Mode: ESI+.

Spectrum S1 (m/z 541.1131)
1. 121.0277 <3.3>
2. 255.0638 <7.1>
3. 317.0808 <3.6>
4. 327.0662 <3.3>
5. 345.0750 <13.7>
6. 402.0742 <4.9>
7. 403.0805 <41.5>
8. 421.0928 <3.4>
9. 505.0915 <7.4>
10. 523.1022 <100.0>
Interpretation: Fragments: 523.1022 C30H19O9+, 403.0805 C23H15O7+. Likely formula C30H20O10 ([M+H]+, ion C30H21O10+). Confidence 0.72. Retention time: 676 s.

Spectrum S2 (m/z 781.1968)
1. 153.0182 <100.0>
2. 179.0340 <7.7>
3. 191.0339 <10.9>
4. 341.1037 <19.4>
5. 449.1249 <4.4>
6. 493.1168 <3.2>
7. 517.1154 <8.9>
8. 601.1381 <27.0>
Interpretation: Best ion formula, uncertain: C38H37O18+. Confidence 0.69. Retention time: 676 s.

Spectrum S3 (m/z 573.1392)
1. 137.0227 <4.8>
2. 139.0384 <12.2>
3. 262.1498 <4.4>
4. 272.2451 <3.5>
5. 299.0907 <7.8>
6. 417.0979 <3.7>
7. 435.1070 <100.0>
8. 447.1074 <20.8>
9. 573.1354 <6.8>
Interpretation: Best ion formula, uncertain: C31H25O11+. This scan alone may not settle the call. Confidence 0.76. Retention time: 672 s.

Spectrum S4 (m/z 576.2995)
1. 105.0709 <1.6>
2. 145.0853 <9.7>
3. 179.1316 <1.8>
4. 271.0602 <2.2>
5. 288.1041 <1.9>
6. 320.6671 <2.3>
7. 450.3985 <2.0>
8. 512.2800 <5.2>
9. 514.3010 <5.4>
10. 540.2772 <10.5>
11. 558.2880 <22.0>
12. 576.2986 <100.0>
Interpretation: Losses from the precursor: H2O to 558.2880, 2 H2O to 540.2772. Fragments with one fitting formula: 145.0853 C7H13O3+. Retention time: 679 s.

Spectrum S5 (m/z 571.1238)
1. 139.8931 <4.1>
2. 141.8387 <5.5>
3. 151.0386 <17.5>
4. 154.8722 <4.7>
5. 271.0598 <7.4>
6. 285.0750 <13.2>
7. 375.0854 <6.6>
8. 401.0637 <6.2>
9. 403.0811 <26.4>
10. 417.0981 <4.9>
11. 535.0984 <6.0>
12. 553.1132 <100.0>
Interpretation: Likely formula C31H22O11 ([M+H]+, ion C31H23O11+). Retention time: 682 s.

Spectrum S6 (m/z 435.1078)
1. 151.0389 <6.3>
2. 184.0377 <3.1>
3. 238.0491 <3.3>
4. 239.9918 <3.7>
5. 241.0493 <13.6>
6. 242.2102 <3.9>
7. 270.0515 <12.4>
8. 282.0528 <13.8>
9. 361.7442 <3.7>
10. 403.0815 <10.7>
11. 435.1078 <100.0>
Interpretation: No annotation. Retention time: 678 s.

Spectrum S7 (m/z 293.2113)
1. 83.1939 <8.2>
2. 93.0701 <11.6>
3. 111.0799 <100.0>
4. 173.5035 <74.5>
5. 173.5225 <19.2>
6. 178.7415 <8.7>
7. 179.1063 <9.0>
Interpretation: Peaks explained: 111.0799 C7H11O+, 93.0701 C7H9+. Likely formula C18H28O3 ([M+H]+, ion C18H29O3+). Confidence 0.71. Retention time: 678 s.

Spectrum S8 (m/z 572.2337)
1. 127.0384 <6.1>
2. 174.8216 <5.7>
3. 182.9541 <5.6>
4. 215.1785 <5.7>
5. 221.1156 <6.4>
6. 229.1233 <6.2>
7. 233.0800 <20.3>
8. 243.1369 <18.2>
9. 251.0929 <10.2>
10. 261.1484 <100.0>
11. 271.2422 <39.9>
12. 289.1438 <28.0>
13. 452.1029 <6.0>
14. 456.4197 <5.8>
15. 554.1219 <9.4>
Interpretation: Likely formula C26H34O13 ([M+NH4]+, ion C26H38NO13+). Confidence 0.81. Retention time: 672 s.

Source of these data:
Species: Sorghum bicolor
Mass spectrometer: Orbitrap Fusion
Sample: method: HSS T3 reversed-phase LC, positive ESI, Orbitrap Fusion; strain: accession PI29; material: root
Study: Sorghum Root Metabolomics
